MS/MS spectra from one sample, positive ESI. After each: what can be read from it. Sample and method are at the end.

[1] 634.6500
57.007	61
57.071	89	C4H9+
67.055	100	C5H7+
95.086	88	C7H11+
109.101	80	C8H13+
352.755	74
Identity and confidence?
Tentative composition C42H84NO2+. Confidence 0.68. It comes off at 629 s.

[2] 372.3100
57.071	31	C4H9+
67.055	22	C5H7+
81.070	36	C6H9+
82.074	20
83.086	22	C6H11+
95.086	27	C7H11+
96.089	23
110.105	29
148.120	29
162.136	27
163.139	13
283.263	100	C18H35O2+ loss of C3H7NO2
344.176	18
356.212	50
Best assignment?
Tentative composition C21H42NO4+. A better scan would help confirm this. Confidence 0.85. It comes off at 630 s.

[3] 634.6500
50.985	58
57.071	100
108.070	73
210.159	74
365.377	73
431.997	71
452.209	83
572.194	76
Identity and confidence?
Tentative composition C42H84NO2+. It comes off at 631 s.

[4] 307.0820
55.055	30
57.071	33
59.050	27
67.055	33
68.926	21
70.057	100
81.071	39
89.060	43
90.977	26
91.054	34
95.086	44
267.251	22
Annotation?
Tentative composition C16H11N4O3+. This spectrum alone may not be enough to confirm it. It comes off at 631 s.

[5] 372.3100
57.071	20	C4H9+
71.086	16	C5H11+
73.029	10	C3H5O2+
81.070	18	C6H9+
82.074	9
83.086	9	C6H11+
95.086	9	C7H11+
96.089	9
136.120	8
148.120	20
162.136	14
283.263	100	C18H35O2+ loss of C3H7NO2
344.175	23
356.214	40
Which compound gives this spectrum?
Tentative composition C21H42NO4+. Confidence 0.63. It comes off at 631 s.

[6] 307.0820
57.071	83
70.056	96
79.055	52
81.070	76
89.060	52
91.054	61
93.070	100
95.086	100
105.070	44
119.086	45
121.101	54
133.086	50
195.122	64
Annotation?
Tentative composition C16H11N4O3+. This spectrum alone may not be enough to confirm it. It comes off at 632 s.

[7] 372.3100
57.071	23	C4H9+
67.055	17	C5H7+
69.070	8	C5H9+
71.086	6	C5H11+
73.029	9	C3H5O2+
81.071	10	C6H9+
83.086	7	C6H11+
95.086	10	C7H11+
110.105	7
148.120	7
149.123	8
283.264	100	C18H35O2+ loss of C3H7NO2
344.176	27
356.211	58
Best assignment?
Tentative composition C21H42NO4+. Confidence 0.63. It comes off at 633 s.

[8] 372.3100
55.055	5	C4H7+
57.071	7	C4H9+
67.055	7	C5H7+
71.086	7	C5H11+
73.029	13	C3H5O2+
81.070	7	C6H9+
89.060	7
95.086	15	C7H11+
96.089	6
109.101	5	C8H13+
148.120	5
283.263	100	C18H35O2+ loss of C3H7NO2
344.176	16
356.212	44
What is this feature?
Tentative composition C21H42NO4+. Confidence 0.63. It comes off at 634 s.

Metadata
Sample origin: Papio
Acquired on: Q Exactive
Preparation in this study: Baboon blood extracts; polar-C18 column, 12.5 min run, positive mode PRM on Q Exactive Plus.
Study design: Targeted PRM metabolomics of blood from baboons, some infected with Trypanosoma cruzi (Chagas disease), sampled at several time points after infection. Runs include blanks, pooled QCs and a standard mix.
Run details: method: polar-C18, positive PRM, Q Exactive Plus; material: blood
Dataset: Massive UTEP BB Pos PRM 04192019
